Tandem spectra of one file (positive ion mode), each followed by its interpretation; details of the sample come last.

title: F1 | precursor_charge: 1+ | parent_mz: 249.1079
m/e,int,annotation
56.0498,3,
74.0602,29,C3H8NO+ loss of C6H9NO5
84.0445,16,C4H6NO+ loss of C5H11NO5
102.0550,27,C4H8NO2+ from *CCC(N)C(=O)O
120.0656,100,C4H10NO3+ from *NC(C(=O)O)C(C)O
130.0500,10,C5H8NO3+ from *C(=O)CCC(N)C(=O)O
186.0769,7,C8H12NO4+ loss of CH5NO2
231.0972,21,C9H15N2O5+ loss of H2O
232.0821,7,C9H14NO6+ loss of NH3
249.1087,14,C9H17N2O6+ (precursor)
Assignment: [M+H]+ of C9H16N2O6, probably gamma-glutamylthreonine, CC(O)C(NC(=O)CCC(N)C(=O)O)C(=O)O. Likely class: Carboxylic acids and derivatives. Confidence 0.77. Retention time: 147 s.
Structure candidates for C9H16N2O6 [M+H]+, most likely first: gamma-glutamylthreonine, CC(O)C(NC(=O)CCC(N)C(=O)O)C(=O)O 77%; none of these 23%

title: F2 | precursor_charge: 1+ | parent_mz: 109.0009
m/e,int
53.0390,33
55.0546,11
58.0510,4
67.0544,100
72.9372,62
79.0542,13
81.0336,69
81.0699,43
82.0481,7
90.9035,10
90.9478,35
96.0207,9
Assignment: The ion is C2H2N2NaO2+. Another ion of the same compound would help confirm this. Some main peaks are unassigned, so the spectrum may be mixed. Retention time: 155 s.

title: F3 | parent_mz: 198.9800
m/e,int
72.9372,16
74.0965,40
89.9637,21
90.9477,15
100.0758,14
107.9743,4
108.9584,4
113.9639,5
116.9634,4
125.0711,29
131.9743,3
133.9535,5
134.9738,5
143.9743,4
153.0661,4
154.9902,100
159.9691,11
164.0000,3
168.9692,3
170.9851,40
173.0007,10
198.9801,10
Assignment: Reads as inorganic or metal-containing ion. Confidence 0.80. Retention time: 156 s.

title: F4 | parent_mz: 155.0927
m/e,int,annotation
55.9348,3,
68.0496,6,C4H6N+ loss of C2H5N3O
72.9372,2,
85.0760,100,C4H9N2+ loss of C2H2N2O
86.0600,4,C4H8NO+ loss of C2H3N3
89.9637,2,
90.9477,2,
110.0713,77,C5H8N3+ loss of CH3NO
113.0709,28,C5H9N2O+ loss of CH2N2
127.0978,59,C5H11N4+ loss of CO
128.9510,2,
138.0551,1,
146.9620,2,
155.0930,10,C6H11N4O+ (precursor)
Assignment: Ion C6H11N4O+, likely [M+H]+ of C6H10N4O; structure open. Confidence 0.73. Retention time: 157 s.

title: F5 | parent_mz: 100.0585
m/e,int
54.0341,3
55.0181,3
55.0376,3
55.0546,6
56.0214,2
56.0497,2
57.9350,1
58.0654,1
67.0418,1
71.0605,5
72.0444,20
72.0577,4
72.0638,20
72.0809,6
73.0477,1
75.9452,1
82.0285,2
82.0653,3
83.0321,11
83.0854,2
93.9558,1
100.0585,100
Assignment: The ion is C4H7N2O+. What was isolated is the M+1 isotope of that ion. Retention time: 157 s.

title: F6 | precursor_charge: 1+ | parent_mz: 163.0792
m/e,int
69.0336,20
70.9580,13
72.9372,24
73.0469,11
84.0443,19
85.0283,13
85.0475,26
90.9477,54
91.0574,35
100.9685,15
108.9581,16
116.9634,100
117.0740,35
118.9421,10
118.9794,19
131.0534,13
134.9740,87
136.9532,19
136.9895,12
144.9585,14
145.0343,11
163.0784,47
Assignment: Best ion formula, uncertain: C6H12NO4+. What was isolated is the M+1 isotope of that ion. Retention time: 161 s.

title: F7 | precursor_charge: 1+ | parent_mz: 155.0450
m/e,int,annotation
56.0498,2,C3H6N+ loss of C3HNO3
68.0496,11,C4H6N+ loss of C2HNO3
69.0337,2,C4H5O+ loss of C2H2N2O2
69.9925,4,C2NO2+ loss of C4H7NO
72.9372,2,
84.0444,29,C4H6NO+ loss of C2HNO2
87.0190,2,C2H3N2O2+ loss of C4H4O
90.9477,3,
95.0604,3,
110.0236,2,C5H4NO2+ loss of CH3NO
110.0714,3,
112.0141,4,
112.0393,21,C5H6NO2+ loss of HNCO
113.9636,6,
127.0503,4,C5H7N2O2+ loss of CO
128.0343,2,C5H6NO3+ loss of HCN
130.0501,3,
131.9741,5,
132.0199,3,
133.9541,2,
137.0709,11,
155.0452,100,C6H7N2O3+ (precursor)
Assignment: Ion C6H7N2O3+, likely [M+H]+ of C6H6N2O3; structure open. Confidence 0.70. Retention time: 162 s.
Structure candidates for C6H6N2O3 [M+H]+, most likely first: 2-(2,4-dioxo-1H-pyrimidin-5-yl)acetaldehyde, O=CCc1c[nH]c(=O)[nH]c1=O 11%; none of these 89%

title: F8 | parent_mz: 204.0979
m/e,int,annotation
60.0810,24,C3H10N+ loss of C4H4N2O4
85.0284,100,C4H5O2+ loss of C3H9N3O2
144.1019,5,
145.0496,30,C6H9O4+ loss of CH5N3
Assignment: Tentatively 5-(carbamoylamino)-2-formamidopentanoic acid, NC(=O)NCCCC(NC=O)C(=O)O (C7H13N3O4, [M+H]+). Another ion of the same compound would help confirm this. Confidence 0.67. Retention time: 165 s.

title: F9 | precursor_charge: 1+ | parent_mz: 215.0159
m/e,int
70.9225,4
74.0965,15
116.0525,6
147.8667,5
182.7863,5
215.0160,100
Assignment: Best ion formula, uncertain: C6H8NaO7+. Another ion of the same compound would help confirm this. Retention time: 171 s.

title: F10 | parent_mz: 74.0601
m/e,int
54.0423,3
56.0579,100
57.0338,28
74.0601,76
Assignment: The ion is C3H8NO+. Retention time: 176 s.

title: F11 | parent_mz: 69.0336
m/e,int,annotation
53.0026,8,C3HO+ loss of CH4
55.0182,2,C3H3O+ loss of CH2
63.7669,1,
69.0336,100,C4H5O+ (precursor)
Assignment: Best ion formula, uncertain: C4H5O+. Confidence 0.81. Retention time: 185 s.
Structure candidates, most likely first: Crotonic acid, CC=CC(=O)O as [M+H-H2O]+ 12%; Methacrylic acid, C=C(C)C(=O)O as [M+H-H2O]+ 7%; Cyclopropane carboxylic acid, O=C(O)C1CC1 as [M+H-H2O]+ 3%; cyclobutadienol, OC1=CC=C1 as [M+H]+ 3%; none of these 75%

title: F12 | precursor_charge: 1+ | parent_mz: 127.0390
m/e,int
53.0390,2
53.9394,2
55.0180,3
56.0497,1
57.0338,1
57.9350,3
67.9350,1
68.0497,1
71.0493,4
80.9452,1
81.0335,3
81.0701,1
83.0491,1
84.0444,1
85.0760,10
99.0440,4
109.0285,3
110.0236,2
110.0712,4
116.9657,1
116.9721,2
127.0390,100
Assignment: The ion is C6H7O3+. Retention time: 186 s.

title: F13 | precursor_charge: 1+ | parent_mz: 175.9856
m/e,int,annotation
51.9952,33,
61.9795,81,CHClN+ loss of C3H2N2O3
63.9951,5,CH3ClN+ loss of C3N2O3
69.0085,4,C2HN2O+ loss of C2H2ClNO2
79.0058,8,
88.9901,10,C2H2ClN2+ loss of C2HNO3
104.9853,1,
107.0008,2,
131.9960,100,C3H3ClN3O+ loss of CO2
175.9862,5,C4H3ClN3O3+ (precursor)
Assignment: Ion C4H3ClN3O3+, likely [M+H]+ of C4H2ClN3O3; structure open. Confidence 0.75. Retention time: 199 s.

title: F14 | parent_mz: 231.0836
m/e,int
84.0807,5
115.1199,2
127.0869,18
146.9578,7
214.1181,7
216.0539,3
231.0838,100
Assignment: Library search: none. Formula: undetermined. Small ions: 127.0869 C6H11N2O+, 84.0807 C5H10N+. Retention time: 267 s.

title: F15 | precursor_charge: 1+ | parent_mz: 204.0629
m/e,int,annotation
60.0446,16,C2H6NO+ loss of C7H5NaO2
85.0283,6,C4H5O2+ loss of C5H6NNaO
135.9457,3,
139.1504,3,
145.0495,4,C7H8NNaO+•
151.8959,3,
175.9774,4,
204.0631,100,C9H11NNaO3+ (precursor)
Assignment: Ion C9H11NNaO3+, likely [M+Na]+ of C9H11NO3; structure open. This scan alone may not settle the call. Confidence 0.81. Retention time: 272 s.

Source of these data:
Organism or sample type: Homo sapiens
Method: LC-MS/MS positive, data-dependent MS2 setting IE0
Material: serum (reference material SRM 971)
Dataset: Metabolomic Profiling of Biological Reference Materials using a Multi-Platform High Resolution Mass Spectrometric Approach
Keywords: Metabolomics, Biofluid
